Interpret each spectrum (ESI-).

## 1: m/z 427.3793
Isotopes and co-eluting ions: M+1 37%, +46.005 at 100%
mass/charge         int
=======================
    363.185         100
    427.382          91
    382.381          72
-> Ion formula probably C26H51O4-. A better scan would help confirm this. Observed at 8.7 min.

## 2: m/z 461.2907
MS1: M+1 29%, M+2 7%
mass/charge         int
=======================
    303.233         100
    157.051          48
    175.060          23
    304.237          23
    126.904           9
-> Ion formula probably C27H41O6-. Observed at 7.6 min.
Peaks:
- 157.051 C7H9O4-
- 175.060 C7H11O5-
- 303.233 C20H31O2-

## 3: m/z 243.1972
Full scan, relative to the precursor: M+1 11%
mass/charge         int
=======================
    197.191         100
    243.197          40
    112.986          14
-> Composition C14H27O3-; not identified further. A better scan would help confirm this. Observed at 7.4 min.
Peaks:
- 197.191 C13H25O-
- 243.197 precursor

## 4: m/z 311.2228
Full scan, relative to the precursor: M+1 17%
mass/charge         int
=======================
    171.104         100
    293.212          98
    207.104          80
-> Ion C18H31O4-, likely [M-H]- of C18H32O4; structure open. A better scan would help confirm this. Observed at 6.3 min.
Peaks:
- 171.104 C9H15O3-
- 293.212 C18H29O3-

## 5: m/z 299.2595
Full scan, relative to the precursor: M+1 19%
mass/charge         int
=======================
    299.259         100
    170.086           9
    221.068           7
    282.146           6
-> Composition C18H35O3-; not identified further. Observed at 7.4 min.

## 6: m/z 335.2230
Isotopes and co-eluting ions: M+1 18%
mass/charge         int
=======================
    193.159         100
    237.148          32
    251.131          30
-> Composition C20H31O4-; not identified further. A better scan would help confirm this. Observed at 6.0 min.
Peaks:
- 193.159 C13H21O-

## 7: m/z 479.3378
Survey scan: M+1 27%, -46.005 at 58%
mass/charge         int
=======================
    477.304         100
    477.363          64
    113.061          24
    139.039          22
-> Ion formula probably C28H47O6-. Observed at 8.7 min.

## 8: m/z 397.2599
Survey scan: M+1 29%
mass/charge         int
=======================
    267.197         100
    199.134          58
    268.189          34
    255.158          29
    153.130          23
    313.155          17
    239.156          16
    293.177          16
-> Ion formula probably C22H37O6-. Observed at 6.1 min.
Peaks:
- 199.134 C11H19O3-
- 267.197 C16H27O3-
- 293.177 C17H25O4-

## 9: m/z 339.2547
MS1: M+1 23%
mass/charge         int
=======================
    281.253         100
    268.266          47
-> Composition C20H35O4-; not identified further. A better scan would help confirm this. Observed at 7.7 min.

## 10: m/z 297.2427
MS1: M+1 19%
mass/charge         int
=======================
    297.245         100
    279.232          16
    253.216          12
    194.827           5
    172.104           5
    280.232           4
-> Ion formula probably C18H33O3-. Observed at 8.3 min.
Peaks:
- 253.216 C16H29O2-
- 279.232 C18H31O2-
- 297.245 precursor

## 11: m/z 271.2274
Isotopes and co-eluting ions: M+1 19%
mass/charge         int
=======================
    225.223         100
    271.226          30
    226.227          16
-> Composition C16H31O3-; not identified further. Observed at 8.3 min.
Peaks:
- 225.223 C15H29O-
- 271.226 precursor

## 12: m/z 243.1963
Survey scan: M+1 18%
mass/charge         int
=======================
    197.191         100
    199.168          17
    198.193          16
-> Composition C14H27O3-; not identified further. Class: Fatty Acyls. Observed at 7.3 min.
Peaks:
- 197.191 C13H25O-

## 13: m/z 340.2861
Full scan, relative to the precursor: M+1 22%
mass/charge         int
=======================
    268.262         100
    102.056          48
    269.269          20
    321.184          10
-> Composition C20H38NO3-; not identified further. A better scan would help confirm this. Observed at 7.6 min.

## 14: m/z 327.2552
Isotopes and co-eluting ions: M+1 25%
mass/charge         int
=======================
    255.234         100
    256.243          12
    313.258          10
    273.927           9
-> Ion formula probably C19H35O4-. Observed at 7.6 min.
Peaks:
- 255.234 C16H31O2-

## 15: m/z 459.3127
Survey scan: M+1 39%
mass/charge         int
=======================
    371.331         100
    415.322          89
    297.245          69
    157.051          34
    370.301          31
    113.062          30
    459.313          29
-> Ion formula probably C28H43O5-. Observed at 7.7 min.
Peaks:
- 157.051 C7H9O4-
- 371.331 C26H43O-
- 415.322 C27H43O3-
- 459.313 precursor

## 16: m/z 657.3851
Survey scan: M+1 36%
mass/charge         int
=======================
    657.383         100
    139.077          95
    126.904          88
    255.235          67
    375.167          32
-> Ion formula probably C34H57O12-. Observed at 7.5 min.

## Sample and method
Organism or sample type: Asparagopsis taxiformis
MS platform: Bruker timsTOF
Study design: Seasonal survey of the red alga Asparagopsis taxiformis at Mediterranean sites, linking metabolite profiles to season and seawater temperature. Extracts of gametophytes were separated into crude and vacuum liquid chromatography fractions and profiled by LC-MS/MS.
Material: gametophyte thalli
Sampling year: 2021
Time: Summer
This injection: site: Bat galim; temp: 29
Title: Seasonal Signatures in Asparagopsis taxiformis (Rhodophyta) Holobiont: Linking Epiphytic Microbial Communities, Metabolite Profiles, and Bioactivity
